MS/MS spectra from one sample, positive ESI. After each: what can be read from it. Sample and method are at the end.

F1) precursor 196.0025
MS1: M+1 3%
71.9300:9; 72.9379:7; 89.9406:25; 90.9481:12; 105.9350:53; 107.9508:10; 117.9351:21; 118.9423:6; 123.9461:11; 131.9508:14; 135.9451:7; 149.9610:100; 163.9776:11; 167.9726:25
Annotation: Likely inorganic or metal-containing ion. Estimated probability 0.80. Eluted at 6.4 min. Energy setting: 30.

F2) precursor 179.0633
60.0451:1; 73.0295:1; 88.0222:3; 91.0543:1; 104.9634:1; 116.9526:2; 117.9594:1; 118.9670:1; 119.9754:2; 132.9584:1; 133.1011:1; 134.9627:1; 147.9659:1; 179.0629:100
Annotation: Likely inorganic or metal-containing ion. A better scan would help confirm this. Estimated probability 0.78. Eluted at 6.4 min. Energy setting: 30.

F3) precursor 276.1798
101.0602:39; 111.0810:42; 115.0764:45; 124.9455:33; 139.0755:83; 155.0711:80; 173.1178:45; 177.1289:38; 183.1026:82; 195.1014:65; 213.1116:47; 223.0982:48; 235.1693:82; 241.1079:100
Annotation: Best ion formula, uncertain: C13H26NO5+. Eluted at 6.5 min. Energy setting: 30.

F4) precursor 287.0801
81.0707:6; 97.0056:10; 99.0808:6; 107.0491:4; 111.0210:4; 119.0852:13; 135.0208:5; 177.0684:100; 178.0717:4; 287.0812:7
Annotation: Likely CCC1(COP(C)(=O)OC)COP(C)(=O)OC1 (C9H20O6P2, [M+H]+). Likely class: Organooxygen compounds. Estimated probability 0.76. Eluted at 6.4 min. Energy setting: 30.
Peak formulas, by exact mass: 81.0707 C6H9+ | 97.0056 CH6O3P+ | 99.0808 C6H11O+ | 119.0852 C9H11+ | 135.0208 C4H8O3P+ | 177.0684 C7H14O3P+ from *CC1(CC)COP(C)(=O)OC1 | 287.0812 C9H21O6P2+ (precursor)
Candidates for C9H20O6P2 [M+H]+, with the chance of each: CCC1(COP(C)(=O)OC)COP(C)(=O)OC1: 0.76 | something else: 0.24

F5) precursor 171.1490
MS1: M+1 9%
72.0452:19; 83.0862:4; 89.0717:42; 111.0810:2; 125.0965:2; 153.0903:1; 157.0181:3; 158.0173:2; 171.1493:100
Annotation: Tentatively 3-Cyclohexyl-1,1-dimethylurea, CN(C)C(=O)NC1CCCCC1 (C9H18N2O, [M+H]+). Estimated probability 0.65. Eluted at 6.4 min. Energy setting: 30.
Peak formulas, by exact mass: 72.0452 C3H6NO+ | 83.0862 C6H11+ | 89.0717 C3H9N2O+ | 111.0810 C7H11O+ | 125.0965 C8H13O+ | 171.1493 C9H19N2O+ (precursor)
Candidates for C9H18N2O [M+H]+, with the chance of each: 3-Cyclohexyl-1,1-dimethylurea, CN(C)C(=O)NC1CCCCC1: 0.65 | something else: 0.35

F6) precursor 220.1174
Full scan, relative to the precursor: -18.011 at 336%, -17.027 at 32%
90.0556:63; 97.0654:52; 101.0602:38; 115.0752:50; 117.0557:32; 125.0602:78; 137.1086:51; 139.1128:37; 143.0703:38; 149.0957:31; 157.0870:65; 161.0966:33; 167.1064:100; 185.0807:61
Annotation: The ion is C9H18NO5+. Estimated probability 0.99. Eluted at 6.4 min. Energy setting: 30.
Peak formulas, by exact mass: 97.0654 C6H9O+ | 101.0602 C5H9O2+ | 115.0752 C6H11O2+ | 117.0557 C5H9O3+ | 125.0602 C7H9O2+ | 143.0703 C7H11O3+ | 157.0870 C8H13O3+ | 185.0807 C9H13O4+

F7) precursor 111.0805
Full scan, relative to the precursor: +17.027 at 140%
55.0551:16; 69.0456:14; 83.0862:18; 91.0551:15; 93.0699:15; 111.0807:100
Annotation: Best ion formula, uncertain: C7H11O+. Estimated probability 0.89. Eluted at 6.5 min. Energy setting: 30.
Peak formulas, by exact mass: 55.0551 C4H7+ | 83.0862 C6H11+ | 93.0699 C7H9+ | 111.0807 C7H11O+ (precursor)
Candidates for C7H10O [M+H]+, with the chance of each: 2,4-dimethylcyclopent-2-en-1-one, CC1=CC(C)CC1=O: 0.14 | 2,3-dimethylcyclopent-3-en-1-one, CC1=CCC(=O)C1C: 0.07 | 1-(1,2-dimethylcycloprop-2-en-1-yl)ethanone, CC(=O)C1(C)C=C1C: 0.04 | 3-methylidenecyclopentane-1-carbaldehyde, C=C1CCC(C=O)C1: 0.04 | 2,3-Dimethyl-2-cyclopenten-1-one, CC1=C(C)C(=O)CC1: 0.03 | something else: 0.68

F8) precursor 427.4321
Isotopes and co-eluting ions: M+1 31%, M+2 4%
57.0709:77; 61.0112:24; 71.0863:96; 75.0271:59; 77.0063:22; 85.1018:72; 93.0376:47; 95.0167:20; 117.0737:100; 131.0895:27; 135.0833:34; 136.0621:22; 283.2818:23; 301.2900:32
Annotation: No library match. Formula: undetermined. Low-mass fragments fit 136.0621 C5H6N5+, 85.1018 C6H13+, 71.0863 C5H11+. Eluted at 6.5 min. Energy setting: 30.

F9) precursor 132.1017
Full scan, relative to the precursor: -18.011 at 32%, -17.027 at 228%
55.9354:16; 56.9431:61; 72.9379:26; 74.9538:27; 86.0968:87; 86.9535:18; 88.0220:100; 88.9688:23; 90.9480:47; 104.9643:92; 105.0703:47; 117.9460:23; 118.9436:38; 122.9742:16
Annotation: The ion is C6H14NO2+. Much of the strong signal is not assigned to this ion. Eluted at 6.5 min. Energy setting: 30.

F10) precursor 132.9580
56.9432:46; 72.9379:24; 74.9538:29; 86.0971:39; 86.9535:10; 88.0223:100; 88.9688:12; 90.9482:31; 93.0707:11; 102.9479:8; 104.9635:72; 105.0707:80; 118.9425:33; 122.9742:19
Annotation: Likely inorganic or metal-containing ion. Estimated probability 0.80. The spectrum may be mixed. Eluted at 6.5 min. Energy setting: 30.

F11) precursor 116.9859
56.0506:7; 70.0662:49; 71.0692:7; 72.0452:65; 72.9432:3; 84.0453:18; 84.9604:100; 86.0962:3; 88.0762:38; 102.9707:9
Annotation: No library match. Formula: undetermined. Neutral losses: CH4O to 84.9604. Eluted at 6.4 min. Energy setting: 30.

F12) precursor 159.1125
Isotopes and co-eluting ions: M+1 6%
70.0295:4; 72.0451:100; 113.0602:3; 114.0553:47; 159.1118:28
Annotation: Tentatively N,N-dimethylmorpholine-4-carboxamide, CN(C)C(=O)N1CCOCC1 or a related isomer (C7H14N2O2, [M+H]+). Estimated probability 0.51. Eluted at 6.4 min. Energy setting: 30.
Peak formulas, by exact mass: 72.0451 C3H6NO+ | 114.0553 C5H8NO2+ | 159.1118 C7H15N2O2+ (precursor)
Candidates for C7H14N2O2 [M+H]+, with the chance of each: N,N-dimethylmorpholine-4-carboxamide, CN(C)C(=O)N1CCOCC1: 0.39 | something else: 0.61

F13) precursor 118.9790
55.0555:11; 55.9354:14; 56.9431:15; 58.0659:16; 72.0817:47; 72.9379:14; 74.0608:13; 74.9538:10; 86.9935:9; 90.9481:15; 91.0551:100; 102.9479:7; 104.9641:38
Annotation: Likely inorganic or metal-containing ion. A better scan would help confirm this. Estimated probability 0.78. Eluted at 6.5 min. Energy setting: 30.

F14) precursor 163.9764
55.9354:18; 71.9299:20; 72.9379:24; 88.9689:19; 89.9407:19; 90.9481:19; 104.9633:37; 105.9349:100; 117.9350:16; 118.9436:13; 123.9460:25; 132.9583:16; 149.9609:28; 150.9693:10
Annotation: Likely inorganic or metal-containing ion. Estimated probability 0.80. Eluted at 6.4 min. Energy setting: 30.

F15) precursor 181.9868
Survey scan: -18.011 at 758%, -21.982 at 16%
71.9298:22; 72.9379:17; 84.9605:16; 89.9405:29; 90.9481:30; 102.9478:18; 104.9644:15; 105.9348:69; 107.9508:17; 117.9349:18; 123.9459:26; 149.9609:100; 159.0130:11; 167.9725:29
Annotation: Likely inorganic or metal-containing ion. Estimated probability 0.80. Eluted at 6.4 min. Energy setting: 30.

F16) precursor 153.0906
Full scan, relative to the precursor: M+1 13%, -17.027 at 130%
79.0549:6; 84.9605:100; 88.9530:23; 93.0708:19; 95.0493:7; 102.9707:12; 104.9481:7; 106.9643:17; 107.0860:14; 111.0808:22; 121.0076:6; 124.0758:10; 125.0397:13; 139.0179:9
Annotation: C9H13O2+; most likely C9H12O2 as [M+H]+. No structure assigned. Much of the strong signal is not assigned to this ion. Eluted at 6.5 min. Energy setting: 30.

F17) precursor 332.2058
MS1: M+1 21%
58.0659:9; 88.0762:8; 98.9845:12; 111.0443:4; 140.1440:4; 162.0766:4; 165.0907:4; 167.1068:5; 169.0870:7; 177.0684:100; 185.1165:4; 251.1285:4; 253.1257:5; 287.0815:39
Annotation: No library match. Formula: undetermined. Low-mass fragments fit 88.0762 C4H10NO+, 58.0659 C3H8N+. Eluted at 6.5 min. Energy setting: 30.

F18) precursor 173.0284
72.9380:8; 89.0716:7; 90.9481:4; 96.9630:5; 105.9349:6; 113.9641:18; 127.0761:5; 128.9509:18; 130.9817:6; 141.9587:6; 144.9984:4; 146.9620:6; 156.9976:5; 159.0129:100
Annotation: Likely inorganic or metal-containing ion. Estimated probability 0.80. Eluted at 6.5 min. Energy setting: 30.

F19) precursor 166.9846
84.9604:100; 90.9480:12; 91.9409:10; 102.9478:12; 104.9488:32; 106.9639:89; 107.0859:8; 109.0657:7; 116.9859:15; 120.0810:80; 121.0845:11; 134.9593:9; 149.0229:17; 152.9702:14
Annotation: Likely inorganic or metal-containing ion. Estimated probability 0.80. Eluted at 6.4 min. Energy setting: 30.

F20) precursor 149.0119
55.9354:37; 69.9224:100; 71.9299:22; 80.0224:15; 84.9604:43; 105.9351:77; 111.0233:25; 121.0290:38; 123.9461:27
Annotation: Likely inorganic or metal-containing ion. Estimated probability 0.80. Eluted at 6.5 min. Energy setting: 30.

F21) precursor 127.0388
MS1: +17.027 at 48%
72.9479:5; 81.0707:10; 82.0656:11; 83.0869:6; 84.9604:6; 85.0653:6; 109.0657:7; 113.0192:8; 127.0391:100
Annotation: The ion is C6H7O3+. A better scan would help confirm this. Eluted at 6.4 min. Energy setting: 30.

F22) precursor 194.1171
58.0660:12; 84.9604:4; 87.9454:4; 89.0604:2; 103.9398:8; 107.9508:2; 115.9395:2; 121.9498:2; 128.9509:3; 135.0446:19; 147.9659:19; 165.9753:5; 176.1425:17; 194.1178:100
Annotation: Best ion formula, uncertain: C11H16NO2+. A better scan would help confirm this. Eluted at 6.4 min. Energy setting: 30.

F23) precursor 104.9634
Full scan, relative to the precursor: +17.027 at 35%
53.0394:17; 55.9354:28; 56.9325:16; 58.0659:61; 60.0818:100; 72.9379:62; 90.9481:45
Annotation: Likely iron adduct ion: FeCH5O2+. Estimated probability 0.97. Eluted at 6.5 min. Energy setting: 30.

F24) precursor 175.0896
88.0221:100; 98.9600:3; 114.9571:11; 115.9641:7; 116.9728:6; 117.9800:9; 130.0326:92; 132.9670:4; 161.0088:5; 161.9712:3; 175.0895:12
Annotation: C7H15N2OS+; most likely C7H14N2OS as [M+H]+. No structure assigned. Estimated probability 0.89. Eluted at 6.4 min. Energy setting: 30.
Peak formulas, by exact mass: 88.0221 C3H6NS+ | 130.0326 C5H8NOS+ | 175.0895 C7H15N2OS+ (precursor)
Candidates for C7H14N2OS [M+H]+, with the chance of each: N,N-dimethylmorpholine-4-carbothioamide, CN(C)C(=S)N1CCOCC1: 0.37 | something else: 0.63

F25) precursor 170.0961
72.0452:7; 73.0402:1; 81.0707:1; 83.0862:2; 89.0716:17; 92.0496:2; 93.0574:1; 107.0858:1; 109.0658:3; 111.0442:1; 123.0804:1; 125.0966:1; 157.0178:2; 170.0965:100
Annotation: The ion is C12H12N+. Eluted at 6.4 min. Energy setting: 30.

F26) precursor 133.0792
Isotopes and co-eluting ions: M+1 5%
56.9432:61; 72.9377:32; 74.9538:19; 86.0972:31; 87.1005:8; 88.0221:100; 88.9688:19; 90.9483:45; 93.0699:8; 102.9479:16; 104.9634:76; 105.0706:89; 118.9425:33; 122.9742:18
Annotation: Best ion formula, uncertain: C5H13N2S+. Much of the strong signal is not assigned to this ion. Eluted at 6.5 min. Energy setting: 30.

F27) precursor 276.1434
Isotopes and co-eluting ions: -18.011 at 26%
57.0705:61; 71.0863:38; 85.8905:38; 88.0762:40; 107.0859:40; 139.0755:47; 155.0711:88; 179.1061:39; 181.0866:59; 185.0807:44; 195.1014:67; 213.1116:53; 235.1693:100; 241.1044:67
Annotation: Best ion formula, uncertain: C12H22NO6+. A better scan would help confirm this. Estimated probability 0.78. Eluted at 6.5 min. Energy setting: 30.
Peak formulas, by exact mass: 57.0705 C4H9+ | 71.0863 C5H11+ | 88.0762 C4H10NO+ | 107.0859 C8H11+ | 139.0755 C8H11O2+ | 155.0711 C8H11O3+ | 181.0866 C10H13O3+ | 185.0807 C9H13O4+ | 195.1014 C11H15O3+

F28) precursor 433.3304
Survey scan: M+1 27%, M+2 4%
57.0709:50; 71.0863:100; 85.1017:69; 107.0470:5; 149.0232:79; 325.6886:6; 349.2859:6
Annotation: C27H45O4+; most likely C27H44O4 as [M+H]+. No structure assigned. Likely class: Benzene and substituted derivatives. Estimated probability 0.92. Eluted at 6.5 min. Energy setting: 30.
Peak formulas, by exact mass: 57.0709 C4H9+ | 71.0863 C5H11+ | 85.1017 C6H13+ | 149.0232 C8H5O3+
Candidates for C27H44O4 [M+H]+, with the chance of each: CC(C)CCCCCCCOC(=O)c1ccccc1C(=O)OCCCCCCC(C)C: 0.14 | 2-O-decyl 1-O-nonyl benzene-1,2-dicarboxylate, CCCCCCCCCCOC(=O)c1ccccc1C(=O)OCCCCCCCCC: 0.09 | something else: 0.77

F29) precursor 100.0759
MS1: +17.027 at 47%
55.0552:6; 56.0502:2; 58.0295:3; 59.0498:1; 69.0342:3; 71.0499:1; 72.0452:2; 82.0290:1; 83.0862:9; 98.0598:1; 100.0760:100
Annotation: Best ion formula, uncertain: C5H10NO+. Possibly formed in the source. Estimated probability 0.85. Eluted at 6.5 min. Energy setting: 30.
Peak formulas, by exact mass: 55.0552 C4H7+ | 56.0502 C3H6N+ | 58.0295 C2H4NO+ | 59.0498 C3H7O+ | 69.0342 C4H5O+ | 71.0499 C4H7O+ | 72.0452 C3H6NO+ | 100.0760 C5H10NO+ (precursor)

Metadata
Organism or sample type: Homo sapiens
MS platform: Agilent 6545 QTOF
Strain: MDA-MB-231
Material: breast cancer cells
Extract: 80% methanol
Genotype: control (empty vector)
This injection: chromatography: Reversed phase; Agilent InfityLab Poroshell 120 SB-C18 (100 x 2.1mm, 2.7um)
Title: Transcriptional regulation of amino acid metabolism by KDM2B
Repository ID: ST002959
